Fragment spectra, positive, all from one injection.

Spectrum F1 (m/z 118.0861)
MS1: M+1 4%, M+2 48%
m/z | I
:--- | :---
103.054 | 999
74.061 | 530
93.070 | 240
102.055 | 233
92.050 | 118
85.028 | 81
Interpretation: The ion is C5H12NO2+. Much of the strong signal is not assigned to this ion. RT = 4.4 min CE 35.

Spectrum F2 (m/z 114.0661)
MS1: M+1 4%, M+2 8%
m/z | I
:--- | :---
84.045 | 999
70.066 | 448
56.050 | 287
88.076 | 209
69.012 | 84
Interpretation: Tentative composition C4H8N3O+. This scan alone may not settle the call. RT = 4.4 min CE 35.

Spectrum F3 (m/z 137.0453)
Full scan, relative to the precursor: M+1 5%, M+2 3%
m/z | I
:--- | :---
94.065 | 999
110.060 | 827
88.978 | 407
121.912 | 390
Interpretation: Tentative composition C5H5N4O+. Much of the strong signal is not assigned to this ion. RT = 4.9 min CE 35.

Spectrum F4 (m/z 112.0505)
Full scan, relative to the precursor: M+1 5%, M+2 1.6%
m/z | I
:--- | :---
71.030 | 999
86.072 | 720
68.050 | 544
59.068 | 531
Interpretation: The ion is C4H6N3O+. This scan alone may not settle the call. Much of the strong signal is not assigned to this ion. RT = 5.6 min CE 35.

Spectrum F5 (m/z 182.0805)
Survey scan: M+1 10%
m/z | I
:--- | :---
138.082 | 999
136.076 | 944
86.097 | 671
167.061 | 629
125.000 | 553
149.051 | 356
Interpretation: The ion is C9H12NO3+. Much of the strong signal is not assigned to this ion. RT = 6.3 min CE 35.

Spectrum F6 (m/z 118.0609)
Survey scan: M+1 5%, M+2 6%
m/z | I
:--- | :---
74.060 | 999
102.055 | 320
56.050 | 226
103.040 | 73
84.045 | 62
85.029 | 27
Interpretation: C3H8N3O2+; most likely C3H7N3O2 as [M+H]+. No structure assigned. RT = 8.2 min CE 35.

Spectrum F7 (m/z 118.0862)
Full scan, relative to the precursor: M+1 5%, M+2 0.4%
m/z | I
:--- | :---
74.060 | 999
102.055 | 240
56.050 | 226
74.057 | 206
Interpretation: Tentative composition C5H12NO2+. RT = 13.6 min CE 35.
Peaks: 56.050 C3H6N+ | 74.060 C3H8NO+ | 102.055 C4H8NO2+

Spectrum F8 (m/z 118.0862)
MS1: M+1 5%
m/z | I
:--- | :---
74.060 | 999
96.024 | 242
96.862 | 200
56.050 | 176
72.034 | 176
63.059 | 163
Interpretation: Tentative composition C5H12NO2+. RT = 17.7 min CE 35.
Peaks: 56.050 C3H6N+ | 74.060 C3H8NO+

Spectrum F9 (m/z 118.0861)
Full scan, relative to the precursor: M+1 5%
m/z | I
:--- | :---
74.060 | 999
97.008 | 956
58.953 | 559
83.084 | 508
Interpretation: The ion is C5H12NO2+. Much of the strong signal is not assigned to this ion. RT = 19.5 min CE 35.

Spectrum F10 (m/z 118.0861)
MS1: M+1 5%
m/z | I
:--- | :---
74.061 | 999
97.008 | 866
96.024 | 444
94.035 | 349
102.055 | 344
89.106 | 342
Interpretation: Tentative composition C5H12NO2+. Much of the strong signal is not assigned to this ion. RT = 19.9 min CE 35.

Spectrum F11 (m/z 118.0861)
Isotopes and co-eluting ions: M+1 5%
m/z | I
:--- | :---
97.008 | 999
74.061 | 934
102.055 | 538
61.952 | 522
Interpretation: The ion is C5H12NO2+. Much of the strong signal is not assigned to this ion. RT = 20.4 min CE 35.

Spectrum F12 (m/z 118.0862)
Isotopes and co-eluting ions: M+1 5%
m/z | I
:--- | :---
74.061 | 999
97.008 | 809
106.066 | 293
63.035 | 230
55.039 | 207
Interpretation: Tentative composition C5H12NO2+. Much of the strong signal is not assigned to this ion. RT = 20.8 min CE 35.

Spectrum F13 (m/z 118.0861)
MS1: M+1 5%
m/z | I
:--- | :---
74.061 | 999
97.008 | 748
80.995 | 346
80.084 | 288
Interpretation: Tentative composition C5H12NO2+. RT = 21.6 min CE 35.

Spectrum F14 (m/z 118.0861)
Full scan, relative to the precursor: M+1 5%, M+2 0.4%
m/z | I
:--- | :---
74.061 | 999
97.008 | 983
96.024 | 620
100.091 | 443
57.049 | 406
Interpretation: The ion is C5H12NO2+. Much of the strong signal is not assigned to this ion. RT = 22.0 min CE 35.

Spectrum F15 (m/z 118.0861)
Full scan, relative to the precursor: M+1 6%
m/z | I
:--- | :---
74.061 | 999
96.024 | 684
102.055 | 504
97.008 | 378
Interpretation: Tentative composition C5H12NO2+. RT = 22.4 min CE 35.
Peaks: 74.061 C3H8NO+ | 102.055 C4H8NO2+

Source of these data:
Source: Mus musculus
Acquired on: Thermo Q Exactive Orbitrap
Preparation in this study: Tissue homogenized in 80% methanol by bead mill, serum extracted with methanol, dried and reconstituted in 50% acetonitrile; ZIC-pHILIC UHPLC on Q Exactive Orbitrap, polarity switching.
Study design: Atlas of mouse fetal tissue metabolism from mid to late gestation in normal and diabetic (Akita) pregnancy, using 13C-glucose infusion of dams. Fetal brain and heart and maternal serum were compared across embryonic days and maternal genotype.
Time: embryonic day 18
Material: fetal brain
Treatment: 13C-glucose infusion of dam for 3 hours
Health: diabetic pregnancy (hyperglycemic)
Genotype: Akita diabetic dam
Dataset: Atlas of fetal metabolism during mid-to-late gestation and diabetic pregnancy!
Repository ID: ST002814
